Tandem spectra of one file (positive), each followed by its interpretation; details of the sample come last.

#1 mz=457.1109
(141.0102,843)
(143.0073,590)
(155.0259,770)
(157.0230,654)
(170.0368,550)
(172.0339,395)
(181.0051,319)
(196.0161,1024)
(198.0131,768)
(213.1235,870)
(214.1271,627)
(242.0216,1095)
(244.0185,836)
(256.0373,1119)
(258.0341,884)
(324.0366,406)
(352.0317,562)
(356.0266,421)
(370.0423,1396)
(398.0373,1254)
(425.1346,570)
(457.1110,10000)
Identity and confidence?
Neutral losses: C3H9N to 398.0373. Elutes at 2.8 min.

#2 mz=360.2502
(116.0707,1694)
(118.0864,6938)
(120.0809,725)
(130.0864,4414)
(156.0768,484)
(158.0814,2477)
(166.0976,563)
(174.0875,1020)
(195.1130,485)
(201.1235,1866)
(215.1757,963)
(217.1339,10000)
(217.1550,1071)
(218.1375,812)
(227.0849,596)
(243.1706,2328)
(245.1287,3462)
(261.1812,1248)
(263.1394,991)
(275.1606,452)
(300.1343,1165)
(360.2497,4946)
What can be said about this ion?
C17H34N3O5+; most likely C17H33N3O5 as [M+H]+. No structure assigned. Elutes at 2.6 min.
Assigned peaks: 116.0707 C5H10NO2+ | 118.0864 C5H12NO2+ | 120.0809 C8H10N+ | 130.0864 C6H12NO2+ | 156.0768 C6H10N3O2+ | 158.0814 C7H12NO3+ | 166.0976 C8H12N3O+ | 174.0875 C6H12N3O3+ | 195.1130 C10H15N2O2+ | 201.1235 C9H17N2O3+ | 215.1757 C11H23N2O2+ | 217.1550 C10H21N2O3+ | 243.1706 C12H23N2O3+ | 261.1812 C12H25N2O4+ | 275.1606 C12H23N2O5+ | 360.2497 C17H34N3O5+ precursor

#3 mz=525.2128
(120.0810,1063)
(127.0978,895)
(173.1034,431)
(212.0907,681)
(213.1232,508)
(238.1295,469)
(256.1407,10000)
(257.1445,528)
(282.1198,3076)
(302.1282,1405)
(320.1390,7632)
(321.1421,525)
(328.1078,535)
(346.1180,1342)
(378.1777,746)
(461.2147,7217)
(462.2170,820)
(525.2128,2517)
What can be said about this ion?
By mass alone: 127.0978 C5H11N4+, 120.0810 C8H10N+. Ranked ion formulas (unconfirmed): C22H33N6O7S+ (score 0.19, explains 100%). Elutes at 2.8 min.

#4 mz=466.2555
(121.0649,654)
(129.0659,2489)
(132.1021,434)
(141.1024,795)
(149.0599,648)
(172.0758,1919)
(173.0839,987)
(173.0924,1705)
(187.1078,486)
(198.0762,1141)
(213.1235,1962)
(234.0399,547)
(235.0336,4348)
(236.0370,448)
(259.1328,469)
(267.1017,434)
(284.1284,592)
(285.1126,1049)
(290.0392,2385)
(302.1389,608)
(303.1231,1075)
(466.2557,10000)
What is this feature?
By mass alone: 132.1021 C6H14NO2+, 129.0659 C5H9N2O2+, 121.0649 C8H9O+. Elutes at 2.8 min.

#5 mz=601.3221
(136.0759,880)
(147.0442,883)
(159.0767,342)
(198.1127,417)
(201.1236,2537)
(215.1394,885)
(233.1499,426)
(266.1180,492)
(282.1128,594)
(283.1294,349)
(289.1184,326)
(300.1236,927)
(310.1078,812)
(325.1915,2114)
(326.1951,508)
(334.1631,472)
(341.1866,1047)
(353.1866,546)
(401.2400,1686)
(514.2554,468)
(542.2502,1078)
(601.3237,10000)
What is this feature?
Neutral losses: C3H9N to 542.2502. By mass alone: 159.0767 C6H11N2O3+, 136.0759 C8H10NO+. Elutes at 2.7 min.

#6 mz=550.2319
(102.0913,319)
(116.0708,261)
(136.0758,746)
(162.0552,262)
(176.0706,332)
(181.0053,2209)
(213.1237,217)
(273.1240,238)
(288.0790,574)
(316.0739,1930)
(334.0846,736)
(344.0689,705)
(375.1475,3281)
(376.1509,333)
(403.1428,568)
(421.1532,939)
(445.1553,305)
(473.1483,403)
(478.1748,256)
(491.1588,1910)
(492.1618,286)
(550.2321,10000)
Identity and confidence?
Neutral losses: C3H9N to 491.1588. By mass alone: 136.0758 C8H10NO+, 116.0708 C5H10NO2+. Elutes at 2.8 min.

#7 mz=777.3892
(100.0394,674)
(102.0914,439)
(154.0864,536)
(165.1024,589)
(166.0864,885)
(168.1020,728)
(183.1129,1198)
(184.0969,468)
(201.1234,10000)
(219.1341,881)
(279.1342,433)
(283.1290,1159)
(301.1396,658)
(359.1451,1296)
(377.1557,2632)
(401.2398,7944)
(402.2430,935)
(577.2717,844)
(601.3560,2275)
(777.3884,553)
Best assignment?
Tentative composition C34H53N10O11+. This ion alone may not settle the call. Elutes at 2.6 min.
Assigned peaks: 100.0394 C4H6NO2+ | 102.0914 C5H12NO+ | 154.0864 C8H12NO2+ | 165.1024 C9H13N2O+ | 166.0864 C9H12NO2+ | 168.1020 C9H14NO2+ | 183.1129 C9H15N2O2+ | 184.0969 C9H14NO3+ | 201.1234 C9H17N2O3+ | 219.1341 C9H19N2O4+ | 777.3884 C34H53N10O11+ precursor

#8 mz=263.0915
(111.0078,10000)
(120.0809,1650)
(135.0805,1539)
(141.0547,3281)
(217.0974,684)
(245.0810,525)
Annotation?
By mass alone: 120.0809 C8H10N+, 111.0078 C5H3O3+. Elutes at 2.7 min.

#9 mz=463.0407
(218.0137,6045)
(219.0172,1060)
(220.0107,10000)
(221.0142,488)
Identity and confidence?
Ranked ion formulas (unconfirmed): C14H17N4O10P2+ (score 0.20, explains 88%). Elutes at 2.7 min.

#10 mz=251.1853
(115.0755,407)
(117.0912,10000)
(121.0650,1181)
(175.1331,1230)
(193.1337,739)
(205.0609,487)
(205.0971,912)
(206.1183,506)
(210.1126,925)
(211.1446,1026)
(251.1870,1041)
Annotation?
Tentative composition C12H27O5+. Elutes at 2.9 min.
Assigned peaks: 115.0755 C6H11O2+ | 117.0912 C6H13O2+ | 121.0650 C8H9O+ | 175.1331 C9H19O3+ | 251.1870 C12H27O5+ precursor

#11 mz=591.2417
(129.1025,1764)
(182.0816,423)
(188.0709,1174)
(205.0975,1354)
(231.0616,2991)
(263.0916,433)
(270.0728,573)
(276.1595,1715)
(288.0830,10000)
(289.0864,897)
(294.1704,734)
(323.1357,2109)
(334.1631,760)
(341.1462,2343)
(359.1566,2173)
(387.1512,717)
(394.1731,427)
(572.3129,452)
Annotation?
Tentative composition C26H35N6O10+. Elutes at 2.7 min.
Assigned peaks: 129.1025 C6H13N2O+ | 182.0816 C9H12NO3+ | 188.0709 C11H10NO2+ | 205.0975 C11H13N2O2+ | 270.0728 C10H12N3O6+ | 276.1595 C16H22NO3+ | 288.0830 C10H14N3O7+ | 359.1566 C14H23N4O7+ | 387.1512 C15H23N4O8+

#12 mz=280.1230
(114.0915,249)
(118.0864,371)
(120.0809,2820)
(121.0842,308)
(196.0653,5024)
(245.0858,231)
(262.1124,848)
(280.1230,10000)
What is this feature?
C12H18N5OS+; most likely C12H17N5OS as [M+H]+. No structure assigned. Elutes at 2.6 min.
Chance of each structure for C12H17N5OS [M+H]+: CSc1nc(NCC=C(C)CO)c2c(ncn2C)n1 (41%) | CSc1nc(N(C)CC=C(C)CO)c2[nH]cnc2n1 (in silico) (6%) | other (53%)
Assigned peaks: 114.0915 C6H12NO+ | 120.0809 C8H10N+ | 196.0653 C7H10N5S+ | 245.0858 C12H13N4S+ | 262.1124 C12H16N5S+ | 280.1230 C12H18N5OS+ precursor

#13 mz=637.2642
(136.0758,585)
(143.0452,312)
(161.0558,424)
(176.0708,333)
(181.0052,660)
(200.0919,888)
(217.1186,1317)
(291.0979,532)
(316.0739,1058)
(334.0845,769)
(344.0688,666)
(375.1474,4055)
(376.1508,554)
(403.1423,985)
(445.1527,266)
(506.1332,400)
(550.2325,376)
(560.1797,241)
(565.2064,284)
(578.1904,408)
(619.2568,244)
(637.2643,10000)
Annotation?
Neutral losses: C3H9N to 578.1904. By mass alone: 143.0452 C5H7N2O3+, 136.0758 C8H10NO+. Ranked ion formulas (unconfirmed): C29H42N4O10P+ (score 0.24, explains 100%). Elutes at 2.6 min.

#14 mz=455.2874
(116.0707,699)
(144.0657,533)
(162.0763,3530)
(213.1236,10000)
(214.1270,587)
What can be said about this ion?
By mass alone: 144.0657 C6H10NO3+, 116.0707 C5H10NO2+. Elutes at 2.6 min.

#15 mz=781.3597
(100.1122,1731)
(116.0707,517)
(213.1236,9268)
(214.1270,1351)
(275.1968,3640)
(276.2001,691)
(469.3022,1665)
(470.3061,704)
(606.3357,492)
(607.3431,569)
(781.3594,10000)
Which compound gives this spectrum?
C33H54N6NaO14+; most likely C33H54N6O14 as [M+Na]+. No structure assigned. This ion alone may not settle the call. Elutes at 2.7 min.
Assigned peaks: 100.1122 C6H14N+ | 116.0707 C5H10NO2+ | 213.1236 C10H17N2O3+ | 781.3594 C33H54N6NaO14+ precursor

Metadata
Species: Streptomyces sp.
Mass spectrometer: Q Exactive
This injection: medium: ISP-2 agar; material: culture extract; method: C18 reversed phase, positive mode DDA, Q Exactive; extract: methanol; time: 14 days
Study: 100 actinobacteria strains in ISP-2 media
